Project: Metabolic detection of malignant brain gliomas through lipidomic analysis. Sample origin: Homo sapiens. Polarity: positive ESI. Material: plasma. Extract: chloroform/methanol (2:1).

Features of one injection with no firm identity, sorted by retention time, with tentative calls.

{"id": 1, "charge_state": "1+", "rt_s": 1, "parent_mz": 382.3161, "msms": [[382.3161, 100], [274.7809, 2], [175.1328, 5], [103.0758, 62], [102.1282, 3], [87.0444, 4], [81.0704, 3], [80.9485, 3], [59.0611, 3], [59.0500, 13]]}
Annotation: Fragments with one fitting formula: 102.1282 C6H16N+, 87.0444 C4H7O2+, 59.0500 C3H7O+.

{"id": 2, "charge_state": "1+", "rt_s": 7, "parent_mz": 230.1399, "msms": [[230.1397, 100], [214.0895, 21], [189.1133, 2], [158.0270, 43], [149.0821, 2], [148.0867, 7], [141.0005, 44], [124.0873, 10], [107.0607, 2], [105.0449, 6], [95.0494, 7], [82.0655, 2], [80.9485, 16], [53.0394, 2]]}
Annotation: Ion formula probably C12H16N5+. The call may need more than this one scan. Some main peaks are unassigned, so the spectrum may be mixed.

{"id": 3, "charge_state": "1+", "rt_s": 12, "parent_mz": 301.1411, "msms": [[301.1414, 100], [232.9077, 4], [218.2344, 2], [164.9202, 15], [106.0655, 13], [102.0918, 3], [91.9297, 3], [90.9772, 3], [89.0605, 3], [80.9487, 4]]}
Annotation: Fragments with one fitting formula: 106.0655 C7H8N+, 89.0605 C4H9O2+. Often a marker: 89.0605 (polyethylene glycol unit); isomers are possible.

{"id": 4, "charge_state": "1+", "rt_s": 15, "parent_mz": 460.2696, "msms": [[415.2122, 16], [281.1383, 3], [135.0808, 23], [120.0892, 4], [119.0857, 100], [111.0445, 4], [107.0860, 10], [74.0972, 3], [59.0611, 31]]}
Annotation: Neutral losses: C2H7N to 415.2122. Fragments with one fitting formula: 119.0857 C9H11+, 107.0860 C8H11+, 59.0611 C2H7N2+. Ranked ion formulas (unconfirmed): C27H34N5O2+ 0.15. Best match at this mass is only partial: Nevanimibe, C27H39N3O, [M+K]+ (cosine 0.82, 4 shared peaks).

{"id": 5, "charge_state": "1+", "rt_s": 19, "parent_mz": 436.3425, "msms": [[279.1585, 4, "C16H23O4+"], [167.0339, 18, "C8H7O4+"], [150.0269, 4], [149.0234, 100, "C8H5O3+"], [71.0862, 16, "C5H11+"], [57.0707, 8, "C4H9+"]]}
Annotation: Likely formula C26H42O4 ([M+NH4]+, ion C26H46NO4+). Likely class: Benzene and substituted derivatives. Estimated probability 0.93.
Ranked candidates for C26H42O4 [M+NH4]+: Dinonyl phthalate, CCCCCCCCCOC(=O)c1ccccc1C(=O)OCCCCCCCCC: 0.11 | Octyl decyl phthalate, CCCCCCCCCCOC(=O)c1ccccc1C(=O)OCCCCCCCC: 0.05 | 1-O-heptyl 2-O-undecyl benzene-1,2-dicarboxylate, CCCCCCCCCCCOC(=O)c1ccccc1C(=O)OCCCCCCC: 0.04 | bis(2-ethylheptyl) benzene-1,2-dicarboxylate, CCCCCC(CC)COC(=O)c1ccccc1C(=O)OCC(CC)CCCCC: 0.03 | none of these: 0.77

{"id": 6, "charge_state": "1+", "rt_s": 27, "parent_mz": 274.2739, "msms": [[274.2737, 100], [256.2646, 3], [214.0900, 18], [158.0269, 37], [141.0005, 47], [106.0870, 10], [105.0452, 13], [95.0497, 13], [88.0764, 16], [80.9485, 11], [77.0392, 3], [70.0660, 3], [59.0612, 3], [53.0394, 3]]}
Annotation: Ion formula C16H36NO2+; adduct and structure open.

{"id": 7, "charge_state": "1+", "rt_s": 33, "parent_mz": 492.4052, "msms": [[288.9229, 4], [220.9353, 4], [167.0349, 13, "C8H7O4+"], [149.0233, 47, "C8H5O3+"], [102.1282, 100], [90.9776, 10], [88.1130, 9], [85.1021, 12, "C6H13+"], [71.0865, 9, "C5H11+"], [59.0614, 4]]}
Annotation: Ion formula probably C30H54NO4+. Likely class: Benzene and substituted derivatives. Estimated probability 0.81.

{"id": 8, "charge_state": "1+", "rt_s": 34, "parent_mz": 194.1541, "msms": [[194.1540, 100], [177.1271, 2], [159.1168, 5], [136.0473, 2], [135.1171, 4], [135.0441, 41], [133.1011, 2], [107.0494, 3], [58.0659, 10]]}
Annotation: Likely formula C12H19NO ([M+H]+, ion C12H20NO+).

{"id": 9, "charge_state": "1+", "rt_s": 35, "parent_mz": 236.1129, "msms": [[219.0494, 4], [194.1551, 14], [160.0698, 3], [159.0652, 100, "C7H11O4+"], [113.0602, 19, "C6H9O2+"], [104.0715, 11], [57.0345, 11, "C3H5O+"]]}
Annotation: [M+NH4]+ of C9H14O6; probably triacetin, CC(=O)OCC(COC(C)=O)OC(C)=O or a near isomer. Estimated probability 0.84.
Ranked candidates for C9H14O6 [M+NH4]+: triacetin, CC(=O)OCC(COC(C)=O)OC(C)=O: 0.42 | 1,1-diacetyloxypropan-2-yl acetate, CC(=O)OC(C)C(OC(C)=O)OC(C)=O: 0.04 | none of these: 0.54

{"id": 10, "charge_state": "1+", "rt_s": 36, "parent_mz": 224.1281, "msms": [[224.1279, 68, "C12H18NO3+ (precursor)"], [165.0546, 39, "C9H9O3+"], [160.0602, 12], [121.0649, 18, "C8H9O+"], [116.1437, 11], [114.0554, 11, "C5H8NO2+"], [102.1282, 100], [100.0397, 7, "C4H6NO2+"], [93.0704, 43, "C7H9+"], [91.0548, 7, "C7H7+"], [88.1126, 26, "C5H14N+"], [79.0550, 12, "C6H7+"], [60.0815, 12, "C3H10N+"], [58.0659, 12, "C3H8N+"]]}
Annotation: Ion formula C12H18NO3+; adduct and structure open. Estimated probability 1.00.

{"id": 11, "charge_state": "1+", "rt_s": 37, "parent_mz": 202.1227, "msms": [[202.1225, 100, "C13H16NO+ (precursor)"], [175.1188, 5], [175.0950, 4], [174.0912, 41, "C11H12NO+"], [158.0922, 2], [144.1019, 13], [144.0655, 6], [116.0709, 5], [112.0760, 3, "C6H10NO+"], [102.0917, 7, "C5H12NO+"], [100.0761, 4, "C5H10NO+"], [98.0604, 2, "C5H8NO+"], [70.0658, 5, "C4H8N+"], [62.0608, 3, "C2H8NO+"]]}
Annotation: Likely formula C13H15NO ([M+H]+, ion C13H16NO+). This scan alone may not settle the call. Estimated probability 0.77.
Ranked candidates for C13H15NO [M+H]+: 6-ethoxy-2,4-dimethylquinoline, CCOc1ccc2nc(C)cc(C)c2c1: 0.24 | none of these: 0.76

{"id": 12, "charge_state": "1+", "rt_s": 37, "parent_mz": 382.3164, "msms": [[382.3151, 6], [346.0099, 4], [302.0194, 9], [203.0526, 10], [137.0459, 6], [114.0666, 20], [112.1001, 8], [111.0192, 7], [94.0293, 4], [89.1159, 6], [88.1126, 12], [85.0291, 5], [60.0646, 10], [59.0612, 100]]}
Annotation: Fragments with one fitting formula: 88.1126 C5H14N+, 59.0612 C2H7N2+.

{"id": 13, "charge_state": "1+", "rt_s": 37, "parent_mz": 344.2072, "msms": [[299.1490, 20, "C15H23O6+"], [165.0757, 60, "C6H13O5+"], [147.0651, 19, "C6H11O4+"], [136.0839, 6], [135.0805, 100, "C9H11O+"], [129.0548, 32, "C6H9O3+"], [119.0856, 6, "C9H11+"], [111.0443, 13, "C6H7O2+"], [107.0859, 29, "C8H11+"], [103.0395, 4, "C4H7O3+"], [87.0447, 6, "C4H7O2+"], [85.0290, 10, "C4H5O2+"], [83.0498, 13, "C5H7O+"], [69.0342, 36, "C4H5O+"]]}
Annotation: Ion formula probably C17H30NO6+. Estimated probability 0.64.

{"id": 14, "charge_state": "1+", "rt_s": 39, "parent_mz": 293.0547, "msms": [[243.0180, 9, "C6H13O6P2+"], [215.0677, 35], [197.0573, 30, "C6H14O5P+"], [167.0467, 7, "C5H12O4P+"], [165.0311, 6, "C5H10O4P+"], [149.0362, 9, "C5H10O3P+"], [146.0602, 4], [119.0705, 16, "C5H11O3+"], [117.0102, 9], [101.0601, 13, "C5H9O2+"], [97.0054, 100, "CH6O3P+"], [83.0497, 24, "C5H7O+"], [78.9949, 4], [71.0498, 20, "C4H7O+"]]}
Annotation: Likely formula C7H18O8P2 ([M+H]+, ion C7H19O8P2+). Likely class: Organic phosphonic acids and derivatives. This scan alone may not settle the call. Estimated probability 0.88.
Ranked candidates for C7H18O8P2 [M+H]+: CP(=O)(O)OCC(CO)(CO)COP(C)(=O)O: 0.37 | none of these: 0.63

{"id": 15, "charge_state": "1+", "rt_s": 40, "parent_mz": 337.1044, "msms": [[337.1037, 78, "C15H22KO6+ (precursor)"], [321.0498, 31], [293.0548, 80], [291.0392, 48], [259.0127, 20], [243.0180, 20], [215.0677, 100, "C8H16KO4+"], [213.0522, 24, "C8H14KO4+"], [197.0573, 57, "C8H14KO3+"], [195.0417, 45, "C8H12KO3+"], [119.0705, 23, "C5H11O3+"], [97.0054, 94, "C3H6KO+"], [83.0497, 46, "C5H7O+"], [71.0498, 24, "C4H7O+"]]}
Annotation: Likely formula C15H22O6 ([M+K]+, ion C15H22KO6+). Another ion of the same compound would help confirm this. Estimated probability 0.80.

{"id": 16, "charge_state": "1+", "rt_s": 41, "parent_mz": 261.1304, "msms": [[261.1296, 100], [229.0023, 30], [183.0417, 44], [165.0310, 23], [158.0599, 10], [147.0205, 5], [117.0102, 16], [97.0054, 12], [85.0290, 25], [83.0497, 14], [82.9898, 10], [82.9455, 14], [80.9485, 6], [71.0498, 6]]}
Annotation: Not annotated.

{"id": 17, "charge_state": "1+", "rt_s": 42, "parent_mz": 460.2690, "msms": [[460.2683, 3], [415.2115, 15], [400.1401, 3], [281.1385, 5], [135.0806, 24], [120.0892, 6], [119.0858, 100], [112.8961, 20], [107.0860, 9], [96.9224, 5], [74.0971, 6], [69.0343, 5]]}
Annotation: Neutral losses: C2H7N to 415.2115. Fragments with one fitting formula: 119.0858 C9H11+, 107.0860 C8H11+, 74.0971 C4H12N+, 69.0343 C4H5O+. Ranked ion formulas (unconfirmed): C26H38NO6+ 0.26. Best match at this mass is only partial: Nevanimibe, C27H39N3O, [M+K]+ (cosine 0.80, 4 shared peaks).

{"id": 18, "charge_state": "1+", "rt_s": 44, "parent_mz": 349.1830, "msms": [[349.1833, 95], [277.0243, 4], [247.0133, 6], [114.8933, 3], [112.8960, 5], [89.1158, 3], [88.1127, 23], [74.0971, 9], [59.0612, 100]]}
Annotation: Fragments with one fitting formula: 88.1127 C5H14N+, 74.0971 C4H12N+, 59.0612 C2H7N2+.

{"id": 19, "charge_state": "1+", "rt_s": 46, "parent_mz": 436.3420, "msms": [[321.1306, 14], [238.1067, 4, "C12H16NO4+"], [167.0337, 14, "C8H7O4+"], [150.0268, 4], [149.0233, 78, "C8H5O3+"], [116.1436, 13], [114.0663, 8], [102.1280, 7], [88.1126, 17], [74.0971, 65], [71.0863, 11, "C5H11+"], [60.0644, 4], [59.0612, 100], [57.0707, 6, "C4H9+"]]}
Annotation: Ion formula C26H46NO4+; adduct and structure open. This scan alone may not settle the call. Estimated probability 0.92.

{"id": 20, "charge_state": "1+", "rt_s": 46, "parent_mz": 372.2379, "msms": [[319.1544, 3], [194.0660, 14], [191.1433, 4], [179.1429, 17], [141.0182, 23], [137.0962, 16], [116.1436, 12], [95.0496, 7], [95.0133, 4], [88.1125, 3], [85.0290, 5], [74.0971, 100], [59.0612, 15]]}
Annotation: Ranked ion formulas (unconfirmed): C19H34NO6+ 0.58. If C19H34NO6+: peaks explained: 194.0660 C6H12NO6+, 191.1433 C13H19O+, 179.1429 C12H19O+, 141.0182 C6H5O4+, 137.0962 C9H13O+, 95.0496 C6H7O+, 85.0290 C4H5O2+.

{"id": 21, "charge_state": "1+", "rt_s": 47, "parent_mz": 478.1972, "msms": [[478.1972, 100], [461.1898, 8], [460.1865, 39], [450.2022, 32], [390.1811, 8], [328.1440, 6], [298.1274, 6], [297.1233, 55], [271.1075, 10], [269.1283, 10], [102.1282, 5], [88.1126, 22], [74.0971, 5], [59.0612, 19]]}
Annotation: Neutral losses: H2O to 460.1865, CO to 450.2022. Ranked ion formulas (unconfirmed): C26H28N3O6+ 0.62. If right, neutral C26H27N3O6, [M+H]+. If C26H28N3O6+: main product ions: 460.1865 C26H26N3O5+, 450.2022 C25H28N3O5+, 390.1811 C23H24N3O3+, 328.1440 C21H18N3O+, 297.1233 C17H17N2O3+, 271.1075 C15H15N2O3+, 269.1283 C16H17N2O2+, 102.1282 C6H16N+, 88.1126 C5H14N+, 74.0971 C4H12N+, 59.0612 C2H7N2+.

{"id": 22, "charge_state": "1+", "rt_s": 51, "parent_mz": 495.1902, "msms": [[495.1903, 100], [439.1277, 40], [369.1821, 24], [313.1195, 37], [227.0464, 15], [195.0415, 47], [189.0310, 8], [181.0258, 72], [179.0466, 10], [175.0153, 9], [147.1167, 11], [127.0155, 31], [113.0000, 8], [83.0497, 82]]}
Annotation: Neutral losses: C4H8 to 439.1277. Ranked ion formulas (unconfirmed): C21H37O9P2+ 0.25.

{"id": 23, "charge_state": "1+", "rt_s": 52, "parent_mz": 362.3261, "msms": [[362.3260, 100, "C20H44NO4+ (precursor)"], [344.3156, 2, "C20H42NO3+"], [301.2927, 4], [300.2894, 30, "C18H38NO2+"], [257.2665, 4], [256.2631, 29, "C16H34NO+"], [212.2371, 2, "C14H30N+"], [146.1175, 6, "C7H16NO2+"], [132.1020, 6, "C6H14NO2+"], [102.0917, 6, "C5H12NO+"], [88.0762, 10, "C4H10NO+"], [71.0862, 2, "C5H11+"], [70.0658, 10, "C4H8N+"], [57.0706, 2, "C4H9+"]]}
Annotation: [M+H]+ of C20H43NO4; a weak lead is CCCCCCCCCCCCN(CCOCCO)CCOCCO or something close to it. Likely class: Organonitrogen compounds. Estimated probability 0.56.
Ranked candidates for C20H43NO4 [M+H]+: CCCCCCCCCCCCN(CCOCCO)CCOCCO: 0.56 | none of these: 0.44

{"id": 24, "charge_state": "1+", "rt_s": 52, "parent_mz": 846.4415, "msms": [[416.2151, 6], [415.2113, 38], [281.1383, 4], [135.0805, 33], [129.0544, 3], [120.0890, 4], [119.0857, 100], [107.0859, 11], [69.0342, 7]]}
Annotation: Fragments with one fitting formula: 119.0857 C9H11+, 107.0859 C8H11+, 69.0342 C4H5O+.

{"id": 25, "charge_state": "1+", "rt_s": 53, "parent_mz": 406.3526, "msms": [[406.3527, 100, "C22H48NO5+ (precursor)"], [345.3192, 2], [344.3164, 14, "C20H42NO3+"], [301.2936, 5], [300.2896, 30, "C18H38NO2+"], [256.2629, 11, "C16H34NO+"], [146.1175, 6, "C7H16NO2+"], [132.1020, 5, "C6H14NO2+"], [114.0918, 2, "C6H12NO+"], [88.0762, 4, "C4H10NO+"], [86.0971, 3, "C5H12N+"], [84.0811, 2, "C5H10N+"], [70.0658, 9, "C4H8N+"], [57.0706, 2, "C4H9+"]]}
Annotation: [M+H]+ of C22H47NO5; a weak lead is CCCCCCCCCCCCN(CCOCCO)CCOCCOCCO or something close to it. Likely class: Organonitrogen compounds. Estimated probability 0.70.
Ranked candidates for C22H47NO5 [M+H]+: CCCCCCCCCCCCN(CCOCCO)CCOCCOCCO: 0.70 | CCCCCCCCCCCCN(CCO)CCOCCOCCOCCO: 0.03 | none of these: 0.27

{"id": 26, "charge_state": "1+", "rt_s": 56, "parent_mz": 436.2812, "msms": [[436.2820, 100, "C21H43NO6P+ (precursor)"], [377.2089, 10, "C18H34O6P+"], [184.0732, 7, "C5H15NO4P+"], [181.0260, 4, "C5H10O5P+"], [163.0154, 21, "C5H8O4P+"], [149.0234, 9, "C8H5O3+"], [125.0000, 15, "C2H6O4P+"], [95.0859, 4, "C7H11+"], [86.0970, 71, "C5H12N+"], [85.0291, 3, "C4H5O2+"], [81.0704, 2], [71.0862, 5, "C5H11+"], [71.0736, 7], [57.0707, 5, "C4H9+"]]}
Annotation: Tentatively the lipid LPC 13:0 (C21H44NO7P, [M+H-H2O]+). Another ion of the same compound would help confirm this. Estimated probability 0.52.

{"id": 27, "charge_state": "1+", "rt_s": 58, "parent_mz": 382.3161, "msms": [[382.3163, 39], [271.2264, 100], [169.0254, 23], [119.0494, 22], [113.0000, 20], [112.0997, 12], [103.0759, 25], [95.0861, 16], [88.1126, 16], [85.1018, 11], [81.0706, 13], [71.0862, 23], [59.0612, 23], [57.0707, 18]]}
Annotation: Fragments with one fitting formula: 95.0861 C7H11+, 88.1126 C5H14N+, 85.1018 C6H13+, 81.0706 C6H9+, 71.0862 C5H11+, 59.0612 C2H7N2+, 57.0707 C4H9+.

{"id": 28, "charge_state": "1+", "rt_s": 58, "parent_mz": 492.2484, "msms": [[492.2492, 38, "C21H44KNO7P+ (precursor)"], [451.1636, 18], [447.2059, 71], [433.1757, 19, "C18H35KO7P+"], [353.1876, 22, "C19H30O4P+"], [331.1302, 14], [184.0734, 16], [165.0311, 35], [104.1074, 100, "C5H14NO+"], [102.1282, 15, "C6H16N+"], [88.1126, 97, "C5H14N+"], [86.0970, 28, "C5H12N+"], [74.0971, 26, "C4H12N+"], [59.0612, 78]]}
Annotation: Likely the lipid LPC 13:0 (C21H44NO7P, [M+K]+). Estimated probability 0.72.

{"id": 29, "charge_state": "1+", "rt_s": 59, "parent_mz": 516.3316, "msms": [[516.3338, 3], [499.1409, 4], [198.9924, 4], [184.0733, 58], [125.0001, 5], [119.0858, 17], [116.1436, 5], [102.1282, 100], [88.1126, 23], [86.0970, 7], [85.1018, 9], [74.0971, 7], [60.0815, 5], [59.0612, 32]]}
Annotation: Fragments with one fitting formula: 119.0858 C9H11+, 102.1282 C6H16N+, 88.1126 C5H14N+, 86.0970 C5H12N+, 85.1018 C6H13+, 74.0971 C4H12N+, 59.0612 C2H7N2+.
